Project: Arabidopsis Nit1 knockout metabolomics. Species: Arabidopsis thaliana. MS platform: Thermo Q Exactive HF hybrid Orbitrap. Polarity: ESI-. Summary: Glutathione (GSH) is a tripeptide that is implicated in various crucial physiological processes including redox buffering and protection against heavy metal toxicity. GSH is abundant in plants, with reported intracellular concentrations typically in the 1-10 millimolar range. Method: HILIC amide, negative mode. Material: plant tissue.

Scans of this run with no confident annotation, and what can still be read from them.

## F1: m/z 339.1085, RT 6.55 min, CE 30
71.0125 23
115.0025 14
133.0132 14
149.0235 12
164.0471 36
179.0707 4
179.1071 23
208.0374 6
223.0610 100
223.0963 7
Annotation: C16H19O8-; most likely C16H20O8 as [M-H]-. No structure assigned. Confidence 0.85. The spectrum may be mixed.
Fragment ions: 223.0963: C12H15O4-; 179.1071: C11H15O2-; 179.0707: C10H11O3-; 149.0235: C8H5O3-; 133.0132: C4H5O5-; 115.0025: C4H3O4-; 71.0125: C3H3O2-

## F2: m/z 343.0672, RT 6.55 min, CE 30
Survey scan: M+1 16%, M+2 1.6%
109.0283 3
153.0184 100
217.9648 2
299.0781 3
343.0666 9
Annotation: C14H15O10-; most likely C14H16O10 as [M-H]-. No structure assigned. Confidence 0.78.
Fragment ions: 343.0666: C14H15O10- precursor; 153.0184: C7H5O4-

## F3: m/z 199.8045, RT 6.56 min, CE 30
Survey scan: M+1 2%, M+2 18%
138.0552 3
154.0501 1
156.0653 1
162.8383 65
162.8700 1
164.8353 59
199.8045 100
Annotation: Reads as inorganic or metal-containing ion. A better scan would help confirm this. Confidence 0.77.

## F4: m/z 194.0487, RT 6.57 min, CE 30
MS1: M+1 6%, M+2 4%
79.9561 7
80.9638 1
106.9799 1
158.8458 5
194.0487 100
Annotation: [M-H]- of C6H13NO4S, probably MES, O=S(=O)(O)CCN1CCOCC1. Class: Oxazinanes. Confidence 0.81.
Chance of each structure for C6H13NO4S [M-H]-: MES, O=S(=O)(O)CCN1CCOCC1: 0.81; none of these: 0.19
Fragment ions: 194.0487: C6H12NO4S- precursor; 106.9799: C2H3O3S- (C4H9NO lost); 80.9638: HO3S-

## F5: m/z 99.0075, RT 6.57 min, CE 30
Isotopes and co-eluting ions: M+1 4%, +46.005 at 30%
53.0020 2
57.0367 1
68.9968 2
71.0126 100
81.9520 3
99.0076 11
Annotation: Neutral losses: CO to 71.0126. Fragments with one fitting formula: 71.0126 C3H3O2-. No confident formula. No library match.

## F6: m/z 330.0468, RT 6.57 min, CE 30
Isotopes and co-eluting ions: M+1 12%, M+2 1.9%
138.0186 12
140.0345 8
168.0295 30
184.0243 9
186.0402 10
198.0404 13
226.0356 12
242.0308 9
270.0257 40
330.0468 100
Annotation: Fragments with one fitting formula: 140.0345 C6H6NO3-. No confident formula. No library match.

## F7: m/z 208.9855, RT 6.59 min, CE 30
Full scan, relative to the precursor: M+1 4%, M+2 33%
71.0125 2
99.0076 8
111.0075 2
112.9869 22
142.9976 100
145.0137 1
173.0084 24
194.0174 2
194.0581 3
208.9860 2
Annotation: Tentatively Dehydroascorbic acid, O=C1OC(C(O)CO)C(=O)C1=O or a related isomer (C6H6O6, [M+Cl]-). Confidence 0.56.
Chance of each structure for C6H6O6 [M+Cl]-: Dehydroascorbic acid, O=C1OC(C(O)CO)C(=O)C1=O: 0.40; none of these: 0.60
Fragment ions: 208.9860: C6H6ClO6- precursor; 173.0084: C6H5O6- (HCl lost); 142.9976: C5H3O5- (CH3ClO lost); 112.9869: C4HO4- (C2H5ClO2 lost); 99.0076: C4H3O3-

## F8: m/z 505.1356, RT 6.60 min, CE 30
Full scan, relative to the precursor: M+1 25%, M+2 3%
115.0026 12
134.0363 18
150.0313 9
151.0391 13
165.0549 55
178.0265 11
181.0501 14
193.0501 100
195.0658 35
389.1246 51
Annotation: Tentatively Feruloylmalate(4-O-8)Coniferyl alcohol-2, COc1cc(C(O)C(CO)Oc2ccc(C=CC(=O)OC(CC(=O)O)C(=O)O)cc2OC)ccc1O (C24H26O12, [M-H]-). Confidence 0.65.
Chance of each structure for C24H26O12 [M-H]-: Feruloylmalate(4-O-8)Coniferyl alcohol-2, COc1cc(C(O)C(CO)Oc2ccc(C=CC(=O)OC(CC(=O)O)C(=O)O)cc2OC)ccc1O: 0.65; none of these: 0.35
Fragment ions: 195.0658: C10H11O4-; 193.0501: C10H9O4-; 181.0501: C9H9O4-; 165.0549: C9H9O3-; 151.0391: C8H7O3-; 115.0026: C4H3O4-

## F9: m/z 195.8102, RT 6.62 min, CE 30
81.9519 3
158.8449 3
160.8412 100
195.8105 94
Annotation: Reads as inorganic or metal-containing ion. A better scan would help confirm this. Confidence 0.78.

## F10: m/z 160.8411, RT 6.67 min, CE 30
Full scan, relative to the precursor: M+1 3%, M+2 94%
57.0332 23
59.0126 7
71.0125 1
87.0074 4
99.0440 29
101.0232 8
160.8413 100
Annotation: No confident formula. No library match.

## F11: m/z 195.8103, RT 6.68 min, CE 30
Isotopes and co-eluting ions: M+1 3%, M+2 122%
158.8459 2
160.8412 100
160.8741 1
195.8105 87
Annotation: Reads as inorganic or metal-containing ion. A better scan would help confirm this. Confidence 0.78.

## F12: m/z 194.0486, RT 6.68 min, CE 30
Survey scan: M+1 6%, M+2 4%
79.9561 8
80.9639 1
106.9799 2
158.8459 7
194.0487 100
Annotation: [M-H]- of C6H13NO4S, probably MES, O=S(=O)(O)CCN1CCOCC1. Class: Oxazinanes. Confidence 0.81.
Chance of each structure for C6H13NO4S [M-H]-: MES, O=S(=O)(O)CCN1CCOCC1: 0.81; none of these: 0.19
Fragment ions: 194.0487: C6H12NO4S- precursor; 106.9799: C2H3O3S- (C4H9NO lost); 80.9639: HO3S-

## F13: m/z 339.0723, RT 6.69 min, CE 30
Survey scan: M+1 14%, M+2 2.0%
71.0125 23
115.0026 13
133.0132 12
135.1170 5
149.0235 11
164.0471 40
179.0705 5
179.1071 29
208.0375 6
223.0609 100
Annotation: [M-H]- of C15H16O9, probably Sinapoyl malate, COc1cc(C=CC(=O)OC(CC(=O)O)C(=O)O)cc(OC)c1O.

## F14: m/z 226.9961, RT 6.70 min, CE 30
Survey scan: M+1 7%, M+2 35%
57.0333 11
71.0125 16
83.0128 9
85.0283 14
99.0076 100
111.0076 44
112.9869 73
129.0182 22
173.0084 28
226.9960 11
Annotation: C6H8ClO7-; most likely C6H9ClO7 as [M-H]-. No structure assigned. Confidence 0.81.
Chance of each structure: O=C1OC(C(O)CO)C2(O)OC12O as [M+Cl]-: 0.08; 5-[(1S)-1,2-dihydroxyethyl]-4-hydroperoxyoxolane-2,3-dione, O=C1OC(C(O)CO)C(OO)C1=O as [M+Cl]-: 0.07; 5-[(1S)-1,2-dihydroxyethyl]-3,3-dihydroxyoxolane-2,4-dione, O=C1OC(C(O)CO)C(=O)C1(O)O as [M+Cl]-: 0.06; O=C(O)C(O)C(O)C(Cl)C(O)C(=O)O as [M-H]- (in silico): 0.04; none of these: 0.75
Fragment ions: 226.9960: C6H8ClO7- precursor; 173.0084: C6H5O6- (H3ClO lost); 129.0182: C5H5O4- (CH3ClO3 lost); 112.9869: C4HO4-; 111.0076: C5H3O3-; 99.0076: C4H3O3-; 85.0283: C4H5O2-; 83.0128: C4H3O2-; 71.0125: C3H3O2-; 57.0333: C3H5O-

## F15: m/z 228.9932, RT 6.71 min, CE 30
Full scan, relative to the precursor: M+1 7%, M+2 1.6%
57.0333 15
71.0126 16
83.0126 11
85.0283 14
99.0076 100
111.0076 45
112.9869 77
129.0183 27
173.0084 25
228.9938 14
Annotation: C6H8ClO7-; most likely C6H9ClO7 as [M-H]-. No structure assigned. The selected precursor is its M+2 isotope peak. Confidence 0.71.

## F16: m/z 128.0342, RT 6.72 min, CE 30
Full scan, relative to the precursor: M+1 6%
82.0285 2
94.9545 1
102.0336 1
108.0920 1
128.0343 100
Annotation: Best ion formula, uncertain: C5H6NO3-. A better scan would help confirm this.

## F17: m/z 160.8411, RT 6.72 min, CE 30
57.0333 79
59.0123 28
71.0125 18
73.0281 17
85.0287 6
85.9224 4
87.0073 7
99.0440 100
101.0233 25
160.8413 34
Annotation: No confident formula. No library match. The spectrum may be mixed.

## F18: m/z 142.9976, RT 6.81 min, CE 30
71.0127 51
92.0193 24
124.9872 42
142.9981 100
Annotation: Best ion formula, uncertain: C5H3O5-. Confidence 0.55.
Fragment ions: 142.9981: C5H3O5- precursor; 71.0127: C3H3O2- (C2O3 lost)

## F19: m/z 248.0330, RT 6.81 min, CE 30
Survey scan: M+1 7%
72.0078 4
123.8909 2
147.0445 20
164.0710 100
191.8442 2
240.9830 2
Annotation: Formula candidates: C9H11ClNO5- (79% of fragment height). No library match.

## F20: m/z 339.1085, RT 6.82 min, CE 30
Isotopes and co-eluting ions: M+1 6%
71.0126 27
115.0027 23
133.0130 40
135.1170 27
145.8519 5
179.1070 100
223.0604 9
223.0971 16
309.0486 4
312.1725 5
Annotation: C16H19O8-; most likely C16H20O8 as [M-H]-. No structure assigned. Confidence 0.86.
Fragment ions: 223.0971: C12H15O4-; 223.0604: C11H11O5-; 179.1070: C11H15O2-; 135.1170: C10H15-; 133.0130: C4H5O5-; 115.0027: C4H3O4-; 71.0126: C3H3O2-

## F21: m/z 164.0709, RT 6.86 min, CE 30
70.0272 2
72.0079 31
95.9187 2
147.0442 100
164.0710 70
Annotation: [M-H]- of C9H11NO2, probably Phenylalanine, NC(Cc1ccccc1)C(=O)O. Confidence 0.83.
Chance of each structure for C9H11NO2 [M-H]-: Phenylalanine, NC(Cc1ccccc1)C(=O)O: 0.83; none of these: 0.17
Fragment ions: 164.0710: C9H10NO2- precursor; 147.0442: C9H7O2- (NH3 lost); 72.0079: C2H2NO2- (C7H8 lost)

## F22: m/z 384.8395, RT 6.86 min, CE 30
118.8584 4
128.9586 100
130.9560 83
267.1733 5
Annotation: Reads as inorganic or metal-containing ion. Confidence 0.65.

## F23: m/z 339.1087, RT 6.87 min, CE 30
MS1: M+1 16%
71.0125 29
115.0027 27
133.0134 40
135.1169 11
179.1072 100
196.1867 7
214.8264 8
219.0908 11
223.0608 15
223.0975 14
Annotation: C16H19O8-; most likely C16H20O8 as [M-H]-. No structure assigned. Confidence 0.86.
Fragment ions: 223.0608: C11H11O5-; 179.1072: C11H15O2-; 135.1169: C10H15-; 133.0134: C4H5O5-; 115.0027: C4H3O4-; 71.0125: C3H3O2-

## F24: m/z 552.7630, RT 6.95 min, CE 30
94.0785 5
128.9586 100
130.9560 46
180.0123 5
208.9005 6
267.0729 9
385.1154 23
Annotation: Reads as inorganic or metal-containing ion. Confidence 0.80.

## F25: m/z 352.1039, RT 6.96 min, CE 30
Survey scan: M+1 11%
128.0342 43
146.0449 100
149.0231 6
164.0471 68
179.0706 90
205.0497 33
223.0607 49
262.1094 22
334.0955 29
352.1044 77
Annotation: Neutral losses: C5H7NO3 to 223.0607. Fragments with one fitting formula: 128.0342 C5H6NO3-. No confident formula. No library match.

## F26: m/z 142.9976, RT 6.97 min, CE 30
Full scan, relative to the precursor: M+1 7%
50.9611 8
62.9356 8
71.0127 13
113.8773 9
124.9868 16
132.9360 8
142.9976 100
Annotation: Best ion formula, uncertain: C5H3O5-. A better scan would help confirm this.

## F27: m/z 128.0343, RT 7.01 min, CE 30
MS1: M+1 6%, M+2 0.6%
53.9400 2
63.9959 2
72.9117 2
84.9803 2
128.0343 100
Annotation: Best ion formula, uncertain: C5H6NO3-. A better scan would help confirm this.

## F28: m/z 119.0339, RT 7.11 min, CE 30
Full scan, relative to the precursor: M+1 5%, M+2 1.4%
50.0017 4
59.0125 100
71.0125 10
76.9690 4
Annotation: Best ion formula, uncertain: C4H7O4-. Confidence 0.54.
Fragment ions: 71.0125: C3H3O2- (CH4O2 lost); 59.0125: C2H3O2- (C2H4O2 lost)

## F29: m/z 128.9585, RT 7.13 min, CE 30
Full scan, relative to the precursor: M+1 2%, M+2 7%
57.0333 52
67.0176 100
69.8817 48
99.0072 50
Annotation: Best ion formula, uncertain: C3HN2S2-. Some main peaks are unassigned, so the spectrum may be mixed.

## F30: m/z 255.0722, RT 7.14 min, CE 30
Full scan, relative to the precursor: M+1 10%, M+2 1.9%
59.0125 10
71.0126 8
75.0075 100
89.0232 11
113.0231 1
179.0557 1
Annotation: Best ion formula, uncertain: C8H15O9-. Confidence 0.81.
Chance of each structure for C8H16O9 [M-H]-: O=C(CO)OC(O)C(O)C(O)C(O)C(O)CO: 0.19; 2,3,4,5,6,7,8-heptahydroxyoctanoic acid, O=C(O)C(O)C(O)C(O)C(O)C(O)C(O)CO: 0.08; 2-[(2R,3S,4R,5R)-1,2,3,4,5,6-hexahydroxyhexoxy]acetic acid, O=C(O)COC(O)C(O)C(O)C(O)C(O)CO: 0.07; none of these: 0.66
Fragment ions: 89.0232: C3H5O3-; 75.0075: C2H3O3-; 71.0126: C3H3O2-; 59.0125: C2H3O2-
